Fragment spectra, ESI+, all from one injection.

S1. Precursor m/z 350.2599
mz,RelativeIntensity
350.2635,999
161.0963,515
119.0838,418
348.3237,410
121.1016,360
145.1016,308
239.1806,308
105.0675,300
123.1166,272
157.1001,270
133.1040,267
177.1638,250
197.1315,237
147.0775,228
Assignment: Small ions: 123.1166 C9H15+, 121.1016 C9H13+. Elutes at 8.4 min.

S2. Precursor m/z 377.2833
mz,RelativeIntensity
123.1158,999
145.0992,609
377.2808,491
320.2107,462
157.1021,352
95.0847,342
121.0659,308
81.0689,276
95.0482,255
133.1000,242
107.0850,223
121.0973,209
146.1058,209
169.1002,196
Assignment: Best ion formula, uncertain: C27H37O+. Elutes at 8.4 min.

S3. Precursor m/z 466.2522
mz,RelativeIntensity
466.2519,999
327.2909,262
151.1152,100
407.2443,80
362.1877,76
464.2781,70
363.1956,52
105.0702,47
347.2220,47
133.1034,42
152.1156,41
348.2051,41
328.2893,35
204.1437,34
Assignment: Small ions: 105.0702 C8H9+. Elutes at 6.0 min.

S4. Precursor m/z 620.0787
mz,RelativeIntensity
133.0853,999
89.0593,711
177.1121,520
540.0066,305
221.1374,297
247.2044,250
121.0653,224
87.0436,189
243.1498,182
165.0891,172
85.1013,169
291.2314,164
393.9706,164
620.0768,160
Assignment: Small ions: 133.0853 C6H13O3+, 89.0593 C4H9O2+, 87.0436 C4H7O2+, 85.1013 C6H13+. Elutes at 6.1 min.

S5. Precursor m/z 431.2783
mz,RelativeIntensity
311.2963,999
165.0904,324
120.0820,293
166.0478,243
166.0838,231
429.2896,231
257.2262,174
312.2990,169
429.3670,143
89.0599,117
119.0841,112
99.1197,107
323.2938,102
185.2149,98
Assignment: Small ions: 89.0599 C4H9O2+. Elutes at 8.0 min.

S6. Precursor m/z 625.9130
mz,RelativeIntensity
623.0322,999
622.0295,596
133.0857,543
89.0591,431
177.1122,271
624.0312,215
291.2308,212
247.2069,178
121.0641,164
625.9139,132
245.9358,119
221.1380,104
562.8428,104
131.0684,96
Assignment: Small ions: 133.0857 C6H13O3+, 89.0591 C4H9O2+. Elutes at 6.2 min.

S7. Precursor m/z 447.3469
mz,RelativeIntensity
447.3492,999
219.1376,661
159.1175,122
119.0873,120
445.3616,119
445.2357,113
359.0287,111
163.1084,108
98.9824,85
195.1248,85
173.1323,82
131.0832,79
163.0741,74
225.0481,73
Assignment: Small ions: 173.1323 C13H17+. Elutes at 8.6 min.

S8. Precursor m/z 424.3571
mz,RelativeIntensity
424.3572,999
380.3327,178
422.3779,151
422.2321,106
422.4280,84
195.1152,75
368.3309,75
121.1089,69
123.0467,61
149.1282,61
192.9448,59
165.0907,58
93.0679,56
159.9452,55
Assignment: Small ions: 149.1282 C6H17N2O2+. Elutes at 10.0 min.

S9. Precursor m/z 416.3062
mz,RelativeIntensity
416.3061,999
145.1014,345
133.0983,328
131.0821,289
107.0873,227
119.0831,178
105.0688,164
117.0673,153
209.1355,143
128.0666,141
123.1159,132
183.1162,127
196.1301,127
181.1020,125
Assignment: Small ions: 145.1014 C11H13+. Elutes at 8.9 min.

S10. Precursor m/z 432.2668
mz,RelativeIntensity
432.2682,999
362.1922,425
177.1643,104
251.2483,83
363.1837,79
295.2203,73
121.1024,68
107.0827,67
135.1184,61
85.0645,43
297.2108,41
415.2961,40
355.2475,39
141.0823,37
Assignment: Small ions: 85.0645 C5H9O+. Elutes at 6.0 min.

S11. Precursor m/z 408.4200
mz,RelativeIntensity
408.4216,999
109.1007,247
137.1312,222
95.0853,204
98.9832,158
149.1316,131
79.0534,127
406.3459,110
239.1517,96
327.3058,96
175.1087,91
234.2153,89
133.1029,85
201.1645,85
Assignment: Small ions: 109.1007 C8H13+, 95.0853 C7H11+. Elutes at 9.2 min.

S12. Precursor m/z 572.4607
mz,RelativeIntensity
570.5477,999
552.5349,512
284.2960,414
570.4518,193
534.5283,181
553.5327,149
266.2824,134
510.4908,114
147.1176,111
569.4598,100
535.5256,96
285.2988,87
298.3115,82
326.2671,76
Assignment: Unassigned. Elutes at 9.7 min.

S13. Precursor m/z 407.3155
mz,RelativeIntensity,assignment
179.1064,999,C11H15O2+
407.3154,212,
161.0957,150,C11H13O+
133.0998,98,
135.1160,95,C10H15+
180.1105,80,
107.0830,72,
197.1174,66,C11H17O3+
405.3136,52,
137.1001,40,
143.0831,31,
162.0993,31,
245.1524,25,
123.0447,24,
Assignment: Best ion formula, uncertain: C25H43O4+. This spectrum alone may not be enough to confirm it. Confidence 0.52. Elutes at 8.2 min.

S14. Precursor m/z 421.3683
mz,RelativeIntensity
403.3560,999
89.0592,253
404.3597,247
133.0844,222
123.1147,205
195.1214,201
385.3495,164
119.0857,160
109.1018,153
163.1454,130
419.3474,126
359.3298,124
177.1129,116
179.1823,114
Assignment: Best ion formula, uncertain: C27H49O3+. Elutes at 7.9 min.

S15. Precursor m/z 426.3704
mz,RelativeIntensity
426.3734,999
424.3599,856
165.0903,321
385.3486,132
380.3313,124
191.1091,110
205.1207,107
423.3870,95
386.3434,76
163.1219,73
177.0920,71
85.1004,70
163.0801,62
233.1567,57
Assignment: No confident match or formula. Elutes at 9.5 min.

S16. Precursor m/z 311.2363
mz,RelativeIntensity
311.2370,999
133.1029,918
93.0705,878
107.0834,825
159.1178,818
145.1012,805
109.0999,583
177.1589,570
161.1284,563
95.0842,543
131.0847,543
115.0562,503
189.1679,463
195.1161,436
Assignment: Best ion formula, uncertain: C22H31O+. Elutes at 7.8 min.

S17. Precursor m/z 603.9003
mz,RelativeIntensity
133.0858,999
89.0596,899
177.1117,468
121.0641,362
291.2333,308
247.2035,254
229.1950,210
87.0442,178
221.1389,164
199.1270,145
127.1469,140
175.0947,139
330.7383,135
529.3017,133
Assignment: Small ions: 133.0858 C6H13O3+, 121.0641 C8H9O+, 89.0596 C4H9O2+, 87.0442 C4H7O2+. Elutes at 6.2 min.

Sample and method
Source: Homo sapiens
Instrument: maXis
Preparation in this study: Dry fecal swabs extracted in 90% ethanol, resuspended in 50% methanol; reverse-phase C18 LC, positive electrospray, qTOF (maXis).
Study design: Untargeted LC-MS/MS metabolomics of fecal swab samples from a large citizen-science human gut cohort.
Material: feces
Extract: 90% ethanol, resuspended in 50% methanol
Data set: AmericanGut3K dataset
Accession: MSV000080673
